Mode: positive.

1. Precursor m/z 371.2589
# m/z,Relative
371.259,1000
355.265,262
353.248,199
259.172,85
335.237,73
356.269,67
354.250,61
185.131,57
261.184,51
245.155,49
The ion is C24H35O3+. Eluted at 270 s.

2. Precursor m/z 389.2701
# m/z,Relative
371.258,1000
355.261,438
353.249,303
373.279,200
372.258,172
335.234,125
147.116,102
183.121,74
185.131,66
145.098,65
The ion is C24H37O4+. A better scan would help confirm this. Eluted at 270 s.
Candidates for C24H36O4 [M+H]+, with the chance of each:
3,12-Diketocholanic acid, CC(CCC(=O)O)C1CCC2C3CCC4CC(=O)CCC4(C)C3CC(=O)C12C 0.19
3beta-Hydroxy-11-oxo-5beta-chol-8-en-24-oic Acid, CC(CCC(=O)O)C1CCC2C3=C(C(=O)CC21C)C1(C)CCC(O)CC1CC3 0.06
3alpha-Hydroxy-15-oxo-5beta-chol-8-en-24-oic Acid, CC(CCC(=O)O)C1CC(=O)C2C3=C(CCC21C)C1(C)CCC(O)CC1CC3 0.03
3,11-Dioxo-5beta-cholan-24-oic Acid, CC(CCC(=O)O)C1CCC2C3CCC4CC(=O)CCC4(C)C3C(=O)CC12C 0.03
3beta-Hydroxy-7-oxochol-5-en-24-oic Acid, CC(CCC(=O)O)C1CCC2C3C(=O)C=C4CC(O)CCC4(C)C3CCC12C 0.03
not listed 0.66
Assigned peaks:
147.116 C11H15+
353.249 C24H33O2+ (loss of 2 H2O)
371.258 C24H35O3+ (loss of H2O)

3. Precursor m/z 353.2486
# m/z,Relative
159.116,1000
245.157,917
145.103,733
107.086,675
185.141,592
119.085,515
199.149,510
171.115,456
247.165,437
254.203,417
Ion formula probably C24H33O2+. Eluted at 270 s.

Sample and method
Organism: Homo sapiens
MS platform: impact
Material: feces
Time: day 0
Clinical group: healthy
Method: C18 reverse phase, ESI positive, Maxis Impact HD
Extract: ethanol-water (9:1)
Project: Malawi Legume Study
Keywords: Stool, metabolomics
Repository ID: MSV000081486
